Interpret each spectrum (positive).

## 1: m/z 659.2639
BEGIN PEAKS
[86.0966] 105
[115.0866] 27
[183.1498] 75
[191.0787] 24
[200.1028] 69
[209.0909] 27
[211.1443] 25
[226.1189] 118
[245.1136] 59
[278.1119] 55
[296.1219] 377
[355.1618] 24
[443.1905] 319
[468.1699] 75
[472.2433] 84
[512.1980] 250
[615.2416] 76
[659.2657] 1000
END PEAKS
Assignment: C28H40N6NaO11+; most likely C28H40N6O11 as [M+Na]+. No structure assigned. Likely class: Polypeptides. RT = 2.2 min.
Peak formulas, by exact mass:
  659.2657: C28H40N6NaO11+ precursor
  468.1699: C17H27N5NaO9+ (C11H13NO2 lost)
  355.1618: C15H23N4O6+
  296.1219: C11H19N3NaO5+
  278.1119: C11H17N3NaO4+
  245.1136: C10H17N2O5+
  226.1189: C10H16N3O3+
  211.1443: C11H19N2O2+
  200.1028: C8H14N3O3+
  191.0787: C8H12N2NaO2+
  183.1498: C10H19N2O+
  115.0866: C5H11N2O+
  86.0966: C5H12N+

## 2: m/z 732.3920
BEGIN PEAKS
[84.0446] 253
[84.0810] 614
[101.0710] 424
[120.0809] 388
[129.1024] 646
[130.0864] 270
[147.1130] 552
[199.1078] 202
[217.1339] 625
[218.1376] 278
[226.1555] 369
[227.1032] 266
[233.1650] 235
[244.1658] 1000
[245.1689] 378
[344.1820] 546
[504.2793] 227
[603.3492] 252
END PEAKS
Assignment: [M+Na]+ of C33H55N7O10; a weak lead is CC(C)CC(NC(=O)C(NC(=O)C1CCCN1C(=O)C(N)CCC(=O)O)C(C)C)C(=O)NCC(=O)N1CCCC1C(=O)NC(C(=O)O)C(C)C or something close to it. Likely class: Polypeptides. This ion alone may not settle the call. RT = 2.5 min.
Peak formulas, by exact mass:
  603.3492: C28H48N6NaO7+ (C5H7NO3 lost)
  244.1658: C11H22N3O3+
  233.1650: C14H21N2O+
  227.1032: C10H15N2O4+
  226.1555: C11H20N3O2+
  217.1339: C13H17N2O+
  199.1078: C9H15N2O3+
  147.1130: C6H15N2O2+
  130.0864: C6H12NO2+
  129.1024: C6H13N2O+
  120.0809: C8H10N+
  101.0710: C4H9N2O+
  84.0810: C5H10N+
  84.0446: C4H6NO+

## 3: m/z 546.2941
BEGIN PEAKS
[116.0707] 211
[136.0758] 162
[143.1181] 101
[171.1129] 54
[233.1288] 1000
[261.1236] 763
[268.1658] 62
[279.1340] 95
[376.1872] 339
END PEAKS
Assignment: [M+H]+ of C27H39N5O7; a weak lead is CC(N)C(=O)NC(C(=O)N1CCCC1C(=O)NC(Cc1ccc(O)cc1)C(=O)N1CCCC1C(=O)O)C(C)C or something close to it. Likely class: Polypeptides. RT = 2.1 min.
Chance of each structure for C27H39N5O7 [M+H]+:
  CC(N)C(=O)NC(C(=O)N1CCCC1C(=O)NC(Cc1ccc(O)cc1)C(=O)N1CCCC1C(=O)O)C(C)C, p=0.63
  not listed, p=0.37
Peak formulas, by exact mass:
  376.1872: C19H26N3O5+ (C8H14N2O2 lost)
  279.1340: C14H19N2O4+
  268.1658: C13H22N3O3+
  261.1236: C14H17N2O3+
  233.1288: C13H17N2O2+
  171.1129: C8H15N2O2+
  143.1181: C7H15N2O+
  136.0758: C8H10NO+
  116.0707: C5H10NO2+

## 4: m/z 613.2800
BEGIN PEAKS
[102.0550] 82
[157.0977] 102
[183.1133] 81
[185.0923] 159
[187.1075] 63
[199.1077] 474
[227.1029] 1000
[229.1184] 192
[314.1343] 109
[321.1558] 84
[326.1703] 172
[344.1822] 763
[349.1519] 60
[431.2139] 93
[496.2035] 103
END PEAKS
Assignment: Small ions: 157.0977 C7H13N2O2+, 102.0550 C4H8NO2+. Candidate ion formulas, none certain: C29H45N2O10S+ (100% of fragment height). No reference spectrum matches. RT = 1.9 min

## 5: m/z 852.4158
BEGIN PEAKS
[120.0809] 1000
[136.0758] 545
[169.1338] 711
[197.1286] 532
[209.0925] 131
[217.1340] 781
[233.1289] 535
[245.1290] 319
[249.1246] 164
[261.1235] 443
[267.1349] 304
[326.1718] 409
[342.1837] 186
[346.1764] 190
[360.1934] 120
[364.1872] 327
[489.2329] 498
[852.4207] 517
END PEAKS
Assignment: Small ions: 169.1338 C9H17N2O+, 136.0758 C8H10NO+, 120.0809 C8H10N+. Possible markers: 136.0758 (tyrosine immonium), 120.0809 (phenylalanine immonium). No formula scored well. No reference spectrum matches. RT = 2.6 min

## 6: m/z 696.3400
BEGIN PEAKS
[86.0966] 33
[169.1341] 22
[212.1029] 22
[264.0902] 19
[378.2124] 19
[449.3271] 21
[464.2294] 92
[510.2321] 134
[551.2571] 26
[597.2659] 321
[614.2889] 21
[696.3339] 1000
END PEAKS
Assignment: Small ions: 169.1341 C9H17N2O+, 86.0966 C5H12N+. No formula scored well. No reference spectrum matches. RT = 2.4 min

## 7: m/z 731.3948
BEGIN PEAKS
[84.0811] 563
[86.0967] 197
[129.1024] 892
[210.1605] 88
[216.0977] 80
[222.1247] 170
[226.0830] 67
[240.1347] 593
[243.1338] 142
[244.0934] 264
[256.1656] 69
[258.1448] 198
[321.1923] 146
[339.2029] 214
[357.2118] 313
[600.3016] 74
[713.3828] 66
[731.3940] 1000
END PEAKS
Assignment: C31H55N8O12+; most likely C31H54N8O12 as [M+H]+. No structure assigned. RT = 1.7 min.
Peak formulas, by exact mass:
  731.3940: C31H55N8O12+ precursor
  713.3828: C31H53N8O11+ (H2O lost)
  357.2118: C15H33O9+
  258.1448: C11H20N3O4+
  256.1656: C12H22N3O3+
  243.1338: C11H19N2O4+
  240.1347: C11H18N3O3+
  222.1247: C11H16N3O2+
  216.0977: C8H14N3O4+
  210.1605: C11H20N3O+
  129.1024: C6H13N2O+
  86.0967: C5H12N+
  84.0811: C5H10N+

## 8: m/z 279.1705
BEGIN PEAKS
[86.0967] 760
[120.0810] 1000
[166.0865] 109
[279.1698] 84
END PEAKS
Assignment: [M+H]+ of C15H22N2O3; a weak lead is H-Phe-Leu-OH, CC(C)CC(NC(=O)C(N)Cc1ccccc1)C(=O)O or something close to it. Likely class: Carboxylic acids and derivatives. RT = 2.3 min.
Peak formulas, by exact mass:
  279.1698: C15H23N2O3+ precursor
  166.0865: C9H12NO2+ (C6H11NO lost)
  120.0810: C8H10N+ (C7H13NO3 lost)
  86.0967: C5H12N+ (C10H11NO3 lost)

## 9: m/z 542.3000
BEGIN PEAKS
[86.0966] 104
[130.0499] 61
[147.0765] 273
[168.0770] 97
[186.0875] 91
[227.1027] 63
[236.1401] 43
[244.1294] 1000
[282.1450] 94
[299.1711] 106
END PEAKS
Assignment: Small ions: 168.0770 C7H10N3O2+, 147.0765 C5H11N2O3+, 130.0499 C5H8NO3+, 86.0966 C5H12N+. Candidate ion formulas, none certain: C28H40N5O6+ (100% of fragment height). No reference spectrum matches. RT = 1.5 min

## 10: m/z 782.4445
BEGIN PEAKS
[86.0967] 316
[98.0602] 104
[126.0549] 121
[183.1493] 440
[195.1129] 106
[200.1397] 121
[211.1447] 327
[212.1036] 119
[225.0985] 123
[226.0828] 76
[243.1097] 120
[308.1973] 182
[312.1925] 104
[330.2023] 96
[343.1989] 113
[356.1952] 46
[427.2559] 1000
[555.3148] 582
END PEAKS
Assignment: C35H60N9O11+; most likely C35H59N9O11 as [M+H]+. No structure assigned. A better scan would help confirm this. RT = 2.3 min.
Chance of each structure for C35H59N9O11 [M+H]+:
  CCC(C)C(NC(=O)C(N)CC(N)=O)C(=O)N1CCCC1C(=O)N1CCCC1C(=O)NC(CC(C)C)C(=O)NC(C(=O)NC(CCC(N)=O)C(=O)O)C(C)O, p=0.31
  not listed, p=0.69
Peak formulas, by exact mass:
  356.1952: C16H22N9O+
  330.2023: C15H28N3O5+
  308.1973: C16H26N3O3+
  226.0828: C9H12N3O4+
  225.0985: C9H13N4O3+
  212.1036: C9H14N3O3+
  211.1447: C11H19N2O2+
  200.1397: C9H18N3O2+
  195.1129: C10H15N2O2+
  183.1493: C10H19N2O+
  126.0549: C6H8NO2+
  98.0602: C5H8NO+
  86.0967: C5H12N+

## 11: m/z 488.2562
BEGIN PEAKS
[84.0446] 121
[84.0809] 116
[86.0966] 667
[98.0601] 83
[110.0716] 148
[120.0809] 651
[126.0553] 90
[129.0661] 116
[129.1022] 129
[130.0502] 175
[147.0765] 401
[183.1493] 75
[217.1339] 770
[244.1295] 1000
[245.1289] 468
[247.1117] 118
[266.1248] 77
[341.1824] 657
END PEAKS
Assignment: Small ions: 147.0765 C5H11N2O3+, 130.0502 C5H8NO3+, 129.1022 C6H13N2O+, 129.0661 C5H9N2O2+, 126.0553 C6H8NO2+, 120.0809 C8H10N+, 110.0716 C5H8N3+, 98.0601 C5H8NO+, 86.0966 C5H12N+, 84.0809 C5H10N+, 84.0446 C4H6NO+. Possible markers: 120.0809 (phenylalanine immonium), 86.0966 (leucine or isoleucine immonium). No formula scored well. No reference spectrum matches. RT = 1.8 min

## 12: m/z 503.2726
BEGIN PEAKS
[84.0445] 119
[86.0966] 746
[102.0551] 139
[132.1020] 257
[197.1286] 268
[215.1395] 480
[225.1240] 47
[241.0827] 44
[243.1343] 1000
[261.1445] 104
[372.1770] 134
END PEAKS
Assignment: [M+H]+ of C22H38N4O9; a weak lead is CC(C)CC(N)C(=O)NC(CCC(=O)O)C(=O)NC(CCC(=O)O)C(=O)NC(CC(C)C)C(=O)O or something close to it. Likely class: Polypeptides. RT = 2.2 min.
Chance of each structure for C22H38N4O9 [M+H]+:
  CC(C)CC(N)C(=O)NC(CCC(=O)O)C(=O)NC(CCC(=O)O)C(=O)NC(CC(C)C)C(=O)O, p=0.34
  not listed, p=0.66
Peak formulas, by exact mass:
  372.1770: C16H26N3O7+ (C6H13NO2 lost)
  261.1445: C11H21N2O5+
  243.1343: C11H19N2O4+
  241.0827: C10H13N2O5+
  225.1240: C11H17N2O3+
  215.1395: C10H19N2O3+
  197.1286: C10H17N2O2+
  132.1020: C6H14NO2+
  102.0551: C4H8NO2+
  86.0966: C5H12N+
  84.0445: C4H6NO+

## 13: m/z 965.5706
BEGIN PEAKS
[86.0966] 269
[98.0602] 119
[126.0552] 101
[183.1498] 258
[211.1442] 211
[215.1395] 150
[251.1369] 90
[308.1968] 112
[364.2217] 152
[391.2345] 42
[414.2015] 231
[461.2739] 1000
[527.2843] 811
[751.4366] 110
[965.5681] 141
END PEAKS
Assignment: Small ions: 126.0552 C6H8NO2+, 98.0602 C5H8NO+, 86.0966 C5H12N+. Possible markers: 86.0966 (leucine or isoleucine immonium). No formula scored well. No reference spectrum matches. RT = 2.6 min

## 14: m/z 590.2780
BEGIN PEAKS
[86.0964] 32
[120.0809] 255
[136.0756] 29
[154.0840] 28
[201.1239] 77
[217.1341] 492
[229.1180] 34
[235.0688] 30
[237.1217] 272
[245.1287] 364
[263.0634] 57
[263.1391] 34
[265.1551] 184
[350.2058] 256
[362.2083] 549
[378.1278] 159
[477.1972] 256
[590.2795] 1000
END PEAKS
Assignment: Ion formula probably C26H41N5NaO9+. A better scan would help confirm this. RT = 2.5 min.
Peak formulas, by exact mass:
  590.2795: C26H41N5NaO9+ precursor
  378.1278: C15H21N3NaO7+
  350.2058: C16H29N3NaO4+
  265.1551: C14H21N2O3+
  263.1391: C14H19N2O3+
  245.1287: C14H17N2O2+
  237.1217: C10H18N2NaO3+
  235.0688: C9H12N2NaO4+
  229.1180: C10H17N2O4+
  217.1341: C13H17N2O+
  201.1239: C9H17N2O3+
  154.0840: C6H13NNaO2+
  136.0756: C8H10NO+
  120.0809: C8H10N+
  86.0964: C5H12N+

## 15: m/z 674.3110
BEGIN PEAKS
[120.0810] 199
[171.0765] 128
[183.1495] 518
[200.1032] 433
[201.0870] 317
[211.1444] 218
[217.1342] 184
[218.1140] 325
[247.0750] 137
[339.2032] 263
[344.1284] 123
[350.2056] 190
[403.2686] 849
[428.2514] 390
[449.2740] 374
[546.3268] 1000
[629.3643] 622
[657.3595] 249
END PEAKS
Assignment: Precursor loses C12H20O10 to 350.2056. Small ions: 171.0765 C7H11N2O3+, 120.0810 C8H10N+. Possible markers: 120.0810 (phenylalanine immonium). No formula scored well. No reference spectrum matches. RT = 2.2 min

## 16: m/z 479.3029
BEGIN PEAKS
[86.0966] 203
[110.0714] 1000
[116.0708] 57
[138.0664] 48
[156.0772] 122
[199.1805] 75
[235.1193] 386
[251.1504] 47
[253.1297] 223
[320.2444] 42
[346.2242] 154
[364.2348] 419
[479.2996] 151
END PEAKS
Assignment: Small ions: 156.0772 C6H10N3O2+, 116.0708 C5H10NO2+, 110.0714 C5H8N3+, 86.0966 C5H12N+. Possible markers: 110.0714 (histidine immonium), 86.0966 (leucine or isoleucine immonium). No formula scored well. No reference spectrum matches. RT = 1.7 min

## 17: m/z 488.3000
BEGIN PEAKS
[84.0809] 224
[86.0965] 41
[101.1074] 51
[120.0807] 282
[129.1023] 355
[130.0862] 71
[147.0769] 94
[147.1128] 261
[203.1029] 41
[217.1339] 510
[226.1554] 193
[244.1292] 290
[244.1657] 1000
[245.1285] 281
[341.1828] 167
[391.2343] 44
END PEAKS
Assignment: Small ions: 147.1128 C6H15N2O2+, 147.0769 C5H11N2O3+, 130.0862 C6H12NO2+, 129.1023 C6H13N2O+, 120.0807 C8H10N+, 101.1074 C5H13N2+, 84.0809 C5H10N+. Possible markers: 120.0807 (phenylalanine immonium), 84.0809 (lysine or pipecolate immonium). No formula scored well. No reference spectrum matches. RT = 1.3 min

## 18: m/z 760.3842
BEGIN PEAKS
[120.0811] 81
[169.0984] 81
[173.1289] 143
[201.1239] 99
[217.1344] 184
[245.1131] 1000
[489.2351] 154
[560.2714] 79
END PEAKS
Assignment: Small ions: 173.1289 C8H17N2O2+, 120.0811 C8H10N+. No formula scored well. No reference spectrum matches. RT = 2.4 min

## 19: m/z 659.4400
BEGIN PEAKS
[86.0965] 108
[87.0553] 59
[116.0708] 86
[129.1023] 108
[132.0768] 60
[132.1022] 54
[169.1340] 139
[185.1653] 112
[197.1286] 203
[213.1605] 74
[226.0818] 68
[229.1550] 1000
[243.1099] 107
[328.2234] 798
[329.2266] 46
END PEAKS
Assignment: Small ions: 169.1340 C9H17N2O+, 132.1022 C6H14NO2+, 129.1023 C6H13N2O+, 116.0708 C5H10NO2+, 87.0553 C3H7N2O+, 86.0965 C5H12N+. No formula scored well. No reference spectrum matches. RT = 1.9 min

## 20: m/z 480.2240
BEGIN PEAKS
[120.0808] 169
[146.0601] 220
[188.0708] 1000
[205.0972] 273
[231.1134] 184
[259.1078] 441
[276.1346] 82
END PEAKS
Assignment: [M+H]+ of C25H29N5O5; a weak lead is NC(=O)CCC(N)C(=O)NC(Cc1ccccc1)C(=O)NC(Cc1c[nH]c2ccccc12)C(=O)O or something close to it. RT = 1.2 min.
Chance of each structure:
  NC(=O)CCC(N)C(=O)NC(Cc1ccccc1)C(=O)NC(Cc1c[nH]c2ccccc12)C(=O)O as [M+H]+, p=0.41
  O=C(CCC1NC(=O)C(Cc2ccccc2)NC1=O)NC(Cc1c[nH]c2ccccc12)C(=O)O as [M+NH4]+, p=0.06
  not listed, p=0.53
Peak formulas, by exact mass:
  276.1346: C14H18N3O3+
  259.1078: C14H15N2O3+
  231.1134: C13H15N2O2+
  205.0972: C11H13N2O2+
  188.0708: C11H10NO2+
  146.0601: C9H8NO+
  120.0808: C8H10N+

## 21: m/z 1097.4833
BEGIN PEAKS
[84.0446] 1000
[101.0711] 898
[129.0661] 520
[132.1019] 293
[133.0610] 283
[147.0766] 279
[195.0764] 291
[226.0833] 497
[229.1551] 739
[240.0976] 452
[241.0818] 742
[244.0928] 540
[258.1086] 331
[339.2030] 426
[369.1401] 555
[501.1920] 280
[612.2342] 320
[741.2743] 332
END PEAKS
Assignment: Small ions: 147.0766 C5H11N2O3+, 132.1019 C6H14NO2+, 129.0661 C5H9N2O2+, 101.0711 C4H9N2O+, 84.0446 C4H6NO+. Possible markers: 84.0446 (glutamate or glutamine fragment). No formula scored well. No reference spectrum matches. RT = 2.0 min

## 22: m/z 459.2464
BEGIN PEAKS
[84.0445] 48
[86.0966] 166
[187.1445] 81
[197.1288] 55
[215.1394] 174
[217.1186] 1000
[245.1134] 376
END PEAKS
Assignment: Small ions: 86.0966 C5H12N+. Possible markers: 86.0966 (leucine or isoleucine immonium). Candidate ion formulas, none certain: C20H35N4O8+ (98% of fragment height). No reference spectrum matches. RT = 1.5 min

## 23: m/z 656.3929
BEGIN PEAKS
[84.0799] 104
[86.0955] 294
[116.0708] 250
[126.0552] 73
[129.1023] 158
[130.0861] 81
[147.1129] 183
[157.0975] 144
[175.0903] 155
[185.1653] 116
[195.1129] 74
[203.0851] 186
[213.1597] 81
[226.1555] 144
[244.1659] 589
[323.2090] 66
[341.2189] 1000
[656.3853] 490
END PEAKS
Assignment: Small ions: 157.0975 C7H13N2O2+, 147.1129 C6H15N2O2+, 130.0861 C6H12NO2+, 129.1023 C6H13N2O+, 126.0552 C6H8NO2+, 116.0708 C5H10NO2+. No formula scored well. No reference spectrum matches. RT = 1.6 min

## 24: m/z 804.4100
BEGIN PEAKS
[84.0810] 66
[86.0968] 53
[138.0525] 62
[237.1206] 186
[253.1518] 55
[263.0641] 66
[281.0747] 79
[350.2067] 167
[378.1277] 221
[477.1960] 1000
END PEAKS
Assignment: Small ions: 86.0968 C5H12N+, 84.0810 C5H10N+. No formula scored well. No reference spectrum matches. RT = 1.7 min

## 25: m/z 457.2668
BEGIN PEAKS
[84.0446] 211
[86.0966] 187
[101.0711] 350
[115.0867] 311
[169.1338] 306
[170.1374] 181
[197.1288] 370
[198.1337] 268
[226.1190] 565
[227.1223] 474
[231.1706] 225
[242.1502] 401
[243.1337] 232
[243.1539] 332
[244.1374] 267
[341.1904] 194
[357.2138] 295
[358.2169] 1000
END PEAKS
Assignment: C21H37N4O7+; most likely C21H36N4O7 as [M+H]+. No structure assigned. RT = 2.1 min.
Peak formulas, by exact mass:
  357.2138: C16H29N4O5+ (C5H8O2 lost)
  243.1337: C11H19N2O4+
  242.1502: C11H20N3O3+
  231.1706: C11H23N2O3+
  226.1190: C10H16N3O3+
  197.1288: C10H17N2O2+
  169.1338: C9H17N2O+
  115.0867: C5H11N2O+
  101.0711: C4H9N2O+
  86.0966: C5H12N+
  84.0446: C4H6NO+

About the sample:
The study covers: Pseudomonas, Bacillus
Mass spectrometer: Q Exactive
Preparation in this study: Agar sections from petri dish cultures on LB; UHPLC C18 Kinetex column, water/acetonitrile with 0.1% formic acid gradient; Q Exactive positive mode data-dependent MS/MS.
Genotype: wild type
Time: 24 h
Medium: LB agar
Project: Pseud Bac timecourse 2
